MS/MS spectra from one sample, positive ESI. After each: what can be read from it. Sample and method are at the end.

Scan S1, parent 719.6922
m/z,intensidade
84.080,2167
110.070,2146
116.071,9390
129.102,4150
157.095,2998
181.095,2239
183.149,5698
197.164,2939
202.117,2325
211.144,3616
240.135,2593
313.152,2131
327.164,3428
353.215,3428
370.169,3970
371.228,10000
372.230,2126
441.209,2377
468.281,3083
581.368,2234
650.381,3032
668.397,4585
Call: Low-mass fragments fit 116.071 C5H10NO2+, 84.080 C5H10N+. Commonly read as 84.080 (lysine or pipecolate immonium), though other structures fit. No formula scored well. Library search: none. RT = 3.4 min

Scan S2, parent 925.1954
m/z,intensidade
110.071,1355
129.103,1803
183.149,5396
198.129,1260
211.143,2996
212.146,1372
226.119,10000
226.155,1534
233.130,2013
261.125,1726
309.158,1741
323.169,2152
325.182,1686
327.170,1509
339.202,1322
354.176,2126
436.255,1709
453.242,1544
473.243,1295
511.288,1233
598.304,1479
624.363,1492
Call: Low-mass fragments fit 110.071 C5H8N3+. No formula scored well. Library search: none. RT = 5.0 min

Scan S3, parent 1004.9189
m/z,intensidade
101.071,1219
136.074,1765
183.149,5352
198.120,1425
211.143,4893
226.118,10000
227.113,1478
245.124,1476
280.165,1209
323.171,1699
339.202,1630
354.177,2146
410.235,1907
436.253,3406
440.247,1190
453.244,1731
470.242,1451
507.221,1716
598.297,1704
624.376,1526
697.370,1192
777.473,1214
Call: Low-mass fragments fit 101.071 C4H9N2O+. No formula scored well. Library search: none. RT = 5.0 min

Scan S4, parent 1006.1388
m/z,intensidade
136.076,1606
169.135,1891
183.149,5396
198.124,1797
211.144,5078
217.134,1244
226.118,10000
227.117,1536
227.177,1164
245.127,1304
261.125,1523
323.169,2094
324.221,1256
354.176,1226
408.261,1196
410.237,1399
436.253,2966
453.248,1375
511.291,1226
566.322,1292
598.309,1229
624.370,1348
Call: Low-mass fragments fit 136.076 C8H10NO+. Commonly read as 136.076 (tyrosine immonium), though other structures fit. No formula scored well. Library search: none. RT = 5.1 min

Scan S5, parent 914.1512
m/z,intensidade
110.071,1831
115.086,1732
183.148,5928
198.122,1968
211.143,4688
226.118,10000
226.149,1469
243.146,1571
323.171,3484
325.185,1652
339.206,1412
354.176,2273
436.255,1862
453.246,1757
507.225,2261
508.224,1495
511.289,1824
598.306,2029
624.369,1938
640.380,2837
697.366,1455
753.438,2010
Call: Low-mass fragments fit 115.086 C5H11N2O+, 110.071 C5H8N3+. Commonly read as 110.071 (histidine immonium), though other structures fit. No formula scored well. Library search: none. RT = 5.1 min

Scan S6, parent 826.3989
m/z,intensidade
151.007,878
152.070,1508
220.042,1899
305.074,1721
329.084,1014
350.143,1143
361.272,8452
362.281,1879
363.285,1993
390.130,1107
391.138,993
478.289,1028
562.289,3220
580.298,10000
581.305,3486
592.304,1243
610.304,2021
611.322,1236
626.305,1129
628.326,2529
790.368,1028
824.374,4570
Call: No formula scored well. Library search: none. RT = 6.0 min

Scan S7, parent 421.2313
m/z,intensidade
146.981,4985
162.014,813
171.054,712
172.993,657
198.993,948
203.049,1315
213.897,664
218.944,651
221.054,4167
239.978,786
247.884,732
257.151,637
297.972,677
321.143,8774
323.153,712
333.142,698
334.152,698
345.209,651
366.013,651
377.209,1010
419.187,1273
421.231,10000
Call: Tentatively Tri(butoxyethyl)phosphate, CCCCOCCOP(=O)(OCCOCCCC)OCCOCCCC (C18H39O7P, [M+Na]+). (p = 0.58). RT = 6.8 min.
Candidates for C18H39O7P [M+Na]+, with the chance of each: Tri(butoxyethyl)phosphate, CCCCOCCOP(=O)(OCCOCCCC)OCCOCCCC (0.62); something else (0.38)

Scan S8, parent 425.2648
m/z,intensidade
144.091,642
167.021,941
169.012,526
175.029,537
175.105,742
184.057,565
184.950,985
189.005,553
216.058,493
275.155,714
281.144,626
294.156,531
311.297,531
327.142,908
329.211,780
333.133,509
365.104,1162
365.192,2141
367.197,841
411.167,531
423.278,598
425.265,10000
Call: Best ion formula, uncertain: C25H38NaO4+. Another ion of the same compound would help confirm this. RT = 7.5 min

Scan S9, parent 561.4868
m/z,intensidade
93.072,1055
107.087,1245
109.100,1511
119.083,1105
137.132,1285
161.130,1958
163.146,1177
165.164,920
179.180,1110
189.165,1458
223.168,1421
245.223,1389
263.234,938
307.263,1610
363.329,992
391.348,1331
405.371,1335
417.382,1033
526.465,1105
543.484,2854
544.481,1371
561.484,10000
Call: Low-mass fragments fit 165.164 C12H21+, 137.132 C10H17+. No formula scored well. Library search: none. RT = 8.2 min

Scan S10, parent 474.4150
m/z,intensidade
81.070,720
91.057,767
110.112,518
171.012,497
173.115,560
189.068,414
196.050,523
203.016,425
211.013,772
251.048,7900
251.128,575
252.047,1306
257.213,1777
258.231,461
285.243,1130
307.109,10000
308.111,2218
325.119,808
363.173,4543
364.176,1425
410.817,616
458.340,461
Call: Ion formula C27H56NO5+; adduct and structure open. Much of the strong signal is not assigned to this ion. RT = 9.9 min

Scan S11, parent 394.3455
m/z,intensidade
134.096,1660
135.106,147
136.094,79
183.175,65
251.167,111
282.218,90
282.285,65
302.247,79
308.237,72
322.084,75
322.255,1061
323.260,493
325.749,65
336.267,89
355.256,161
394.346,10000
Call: Tentatively DODPA, CC(C)(C)CC(C)(C)c1ccc(Nc2ccc(C(C)(C)CC(C)(C)C)cc2)cc1 (C28H43N, [M+H]+). (p = 0.67). RT = 9.9 min.
Candidates for C28H43N [M+H]+, with the chance of each: DODPA, CC(C)(C)CC(C)(C)c1ccc(Nc2ccc(C(C)(C)CC(C)(C)C)cc2)cc1 (0.67); CCCCCC(C)(C)c1ccc(Nc2ccc(C(C)(C)CCCCC)cc2)cc1 (0.12); CCC(C)(C)C(C)(C)c1ccc(Nc2ccc(C(C)(C)C(C)(C)CC)cc2)cc1 (0.04); something else (0.17)

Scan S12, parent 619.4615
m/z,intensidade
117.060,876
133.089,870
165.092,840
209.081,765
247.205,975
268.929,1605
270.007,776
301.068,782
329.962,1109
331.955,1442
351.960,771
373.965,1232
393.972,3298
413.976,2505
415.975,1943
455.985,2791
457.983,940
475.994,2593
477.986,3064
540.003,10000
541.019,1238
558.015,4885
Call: Low-mass fragments fit 165.092 C10H13O2+. No formula scored well. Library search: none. RT = 10.9 min

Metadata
Species: Homo sapiens
MS platform: maXis
Study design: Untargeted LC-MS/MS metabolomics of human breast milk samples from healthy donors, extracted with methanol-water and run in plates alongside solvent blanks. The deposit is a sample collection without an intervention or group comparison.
Sample metadata: clinical group: healthy; extract: methanol-water (4:1); material: breast milk; method: positive ESI, C18 RP-UPLC, maXis Impact, 5 uL injection
Keywords: breast milk, GNPS, SEED CMI
